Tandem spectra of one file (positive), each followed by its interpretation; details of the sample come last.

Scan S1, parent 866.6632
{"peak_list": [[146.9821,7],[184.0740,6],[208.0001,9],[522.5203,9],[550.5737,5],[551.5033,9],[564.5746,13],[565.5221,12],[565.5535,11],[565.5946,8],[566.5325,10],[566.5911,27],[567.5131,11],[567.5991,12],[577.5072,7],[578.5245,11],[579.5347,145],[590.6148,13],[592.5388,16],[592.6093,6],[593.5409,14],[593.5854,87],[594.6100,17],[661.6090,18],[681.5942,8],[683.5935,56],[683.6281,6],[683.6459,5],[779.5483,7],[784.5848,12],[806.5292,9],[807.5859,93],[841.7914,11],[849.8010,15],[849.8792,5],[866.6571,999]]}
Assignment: Likely the lipid PC 40:1 (C48H94NO8P, [M+Na]+). A better scan would help confirm this. Retention 11.7 min.
Peaks: 866.6571 = C48H94NNaO8P+ (precursor); 807.5859 = C45H85NaO8P+ loss of C3H9N; 593.5854 = C39H77O3+; 567.5131 = C37H68NaO2+; 566.5911 = C37H76NO2+; 566.5325 = C37H69NNaO+; 565.5946 = C38H77O2+; 565.5535 = C37H73O3+; 565.5221 = C36H69O4+; 564.5746 = C37H74NO2+; 146.9821 = C2H5NaO4P+

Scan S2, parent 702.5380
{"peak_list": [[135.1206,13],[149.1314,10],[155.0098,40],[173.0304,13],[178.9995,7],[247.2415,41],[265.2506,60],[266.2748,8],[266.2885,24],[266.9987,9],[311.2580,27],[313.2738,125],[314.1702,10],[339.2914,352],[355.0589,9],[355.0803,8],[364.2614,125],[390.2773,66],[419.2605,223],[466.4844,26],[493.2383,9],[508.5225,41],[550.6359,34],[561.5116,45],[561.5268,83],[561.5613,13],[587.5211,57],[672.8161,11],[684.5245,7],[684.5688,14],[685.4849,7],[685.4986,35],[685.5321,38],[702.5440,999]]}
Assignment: C39H77NO7P+; most likely C39H76NO7P as [M+H]+. No structure assigned. Retention 12.3 min.
Peaks: 702.5440 = C39H77NO7P+ (precursor); 561.5268 = C37H69O3+; 390.2773 = C20H41NO4P+; 364.2614 = C18H39NO4P+; 339.2914 = C21H39O3+; 313.2738 = C19H37O3+; 311.2580 = C19H35O3+; 247.2415 = C18H31+; 155.0098 = C3H8O5P+

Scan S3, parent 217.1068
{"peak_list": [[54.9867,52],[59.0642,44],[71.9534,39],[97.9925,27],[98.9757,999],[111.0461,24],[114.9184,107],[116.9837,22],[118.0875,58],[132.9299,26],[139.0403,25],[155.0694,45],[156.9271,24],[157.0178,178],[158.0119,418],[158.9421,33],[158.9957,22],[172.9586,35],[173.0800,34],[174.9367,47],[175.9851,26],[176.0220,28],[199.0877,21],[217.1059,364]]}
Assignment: Ion formula probably C10H17O5+. The call may need more than this one scan. Retention 18.6 min.

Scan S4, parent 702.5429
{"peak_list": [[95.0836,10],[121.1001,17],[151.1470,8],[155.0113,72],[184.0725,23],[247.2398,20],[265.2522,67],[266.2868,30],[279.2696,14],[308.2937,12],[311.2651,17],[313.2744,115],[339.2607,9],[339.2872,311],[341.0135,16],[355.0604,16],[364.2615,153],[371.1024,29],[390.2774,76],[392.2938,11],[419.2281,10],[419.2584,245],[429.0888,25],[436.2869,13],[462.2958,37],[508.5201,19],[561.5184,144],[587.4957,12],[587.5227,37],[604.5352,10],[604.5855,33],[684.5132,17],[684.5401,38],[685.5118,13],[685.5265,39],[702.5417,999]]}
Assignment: Composition C39H77NO7P+; not identified further. Retention 13.1 min.
Peaks: 702.5417 = C39H77NO7P+ (precursor); 462.2958 = C23H45NO6P+; 419.2584 = C21H40O6P+; 390.2774 = C20H41NO4P+; 364.2615 = C18H39NO4P+; 313.2744 = C19H37O3+; 279.2696 = C19H35O+; 265.2522 = C18H33O+; 184.0725 = C5H15NO4P+; 155.0113 = C3H8O5P+

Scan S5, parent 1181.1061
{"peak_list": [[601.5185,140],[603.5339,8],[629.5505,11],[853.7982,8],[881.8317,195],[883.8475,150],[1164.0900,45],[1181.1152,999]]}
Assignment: Ion formula probably C77H146NO6+. Retention 13.9 min.
Peaks: 1181.1152 = C77H146NO6+ (precursor); 1164.0900 = C77H143O6+ loss of NH3; 883.8475 = C59H111O4+; 881.8317 = C59H109O4+; 853.7982 = C57H105O4+

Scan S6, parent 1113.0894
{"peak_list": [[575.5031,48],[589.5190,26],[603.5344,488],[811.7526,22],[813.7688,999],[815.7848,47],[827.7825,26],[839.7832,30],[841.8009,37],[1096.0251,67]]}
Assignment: Ion formula probably C73H142NO5+. Retention 12.9 min.
Peaks: 815.7848 = C54H103O4+; 813.7688 = C54H101O4+

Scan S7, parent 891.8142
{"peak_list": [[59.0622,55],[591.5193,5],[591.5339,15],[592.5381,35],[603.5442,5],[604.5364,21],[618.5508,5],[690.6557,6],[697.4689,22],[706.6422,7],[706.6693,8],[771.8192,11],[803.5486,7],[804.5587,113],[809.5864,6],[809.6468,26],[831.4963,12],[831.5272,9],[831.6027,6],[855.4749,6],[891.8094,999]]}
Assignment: Ion formula probably C55H107N2O6+. This ion alone may not settle the call. Retention 16.6 min.

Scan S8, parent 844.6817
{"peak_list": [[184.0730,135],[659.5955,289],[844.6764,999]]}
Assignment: C48H95NO8P+; most likely C48H94NO8P as [M+H]+. No structure assigned. Class: Glycerophospholipids. A better scan would help confirm this. Retention 17.7 min.
Peaks: 844.6764 = C48H95NO8P+ (precursor); 659.5955 = C43H79O4+; 184.0730 = C5H15NO4P+

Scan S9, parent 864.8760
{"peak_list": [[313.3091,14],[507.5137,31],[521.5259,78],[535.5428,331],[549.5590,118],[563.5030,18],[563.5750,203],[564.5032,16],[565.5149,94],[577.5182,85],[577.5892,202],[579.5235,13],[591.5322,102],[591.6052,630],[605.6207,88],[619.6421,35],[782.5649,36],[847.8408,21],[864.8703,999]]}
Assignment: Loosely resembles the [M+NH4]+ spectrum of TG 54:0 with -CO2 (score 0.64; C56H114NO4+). Retention 12.0 min.

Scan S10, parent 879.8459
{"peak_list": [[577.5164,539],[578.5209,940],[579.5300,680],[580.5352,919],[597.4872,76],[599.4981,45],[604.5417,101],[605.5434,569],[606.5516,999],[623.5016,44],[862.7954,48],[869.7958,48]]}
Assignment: Ion formula probably C55H111N2O5+. This ion alone may not settle the call. Retention 11.3 min.

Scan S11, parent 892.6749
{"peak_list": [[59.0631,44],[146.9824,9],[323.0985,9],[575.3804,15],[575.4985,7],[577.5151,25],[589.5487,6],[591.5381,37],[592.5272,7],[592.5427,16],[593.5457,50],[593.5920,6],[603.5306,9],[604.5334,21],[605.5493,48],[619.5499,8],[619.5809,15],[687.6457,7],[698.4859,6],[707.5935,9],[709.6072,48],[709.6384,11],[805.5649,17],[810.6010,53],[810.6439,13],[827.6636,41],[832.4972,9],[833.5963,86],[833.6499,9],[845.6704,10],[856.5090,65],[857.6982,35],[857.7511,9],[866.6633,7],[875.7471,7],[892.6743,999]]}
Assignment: Ion formula probably C50H96NNaO8P+. Retention 13.2 min.
Peaks: 892.6743 = C50H96NNaO8P+ (precursor); 810.6439 = C47H89NO7P+ loss of C3H7NaO; 604.5334 = C38H70NO4+; 591.5381 = C38H71O4+; 146.9824 = C2H5NaO4P+

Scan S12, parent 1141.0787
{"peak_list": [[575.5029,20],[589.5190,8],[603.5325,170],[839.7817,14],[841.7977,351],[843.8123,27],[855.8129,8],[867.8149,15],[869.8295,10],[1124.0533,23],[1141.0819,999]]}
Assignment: Ion formula probably C74H142NO6+. Retention 13.5 min.
Peaks: 1141.0819 = C74H142NO6+ (precursor); 1124.0533 = C74H139O6+ loss of NH3; 867.8149 = C58H107O4+; 843.8123 = C56H107O4+; 841.7977 = C56H105O4+

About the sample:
Source: Mus musculus
Study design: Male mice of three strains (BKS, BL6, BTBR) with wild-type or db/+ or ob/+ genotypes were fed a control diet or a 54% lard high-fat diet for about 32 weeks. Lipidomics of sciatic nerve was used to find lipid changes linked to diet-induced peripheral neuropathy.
Treatment: high-fat diet (54% kcal lard)
Strain: BKS (C57BLKS/J)
Genotype: db/+ heterozygote
Method: QTOF positive mode
Material: sciatic nerve
Time: 36 weeks of age
Dataset: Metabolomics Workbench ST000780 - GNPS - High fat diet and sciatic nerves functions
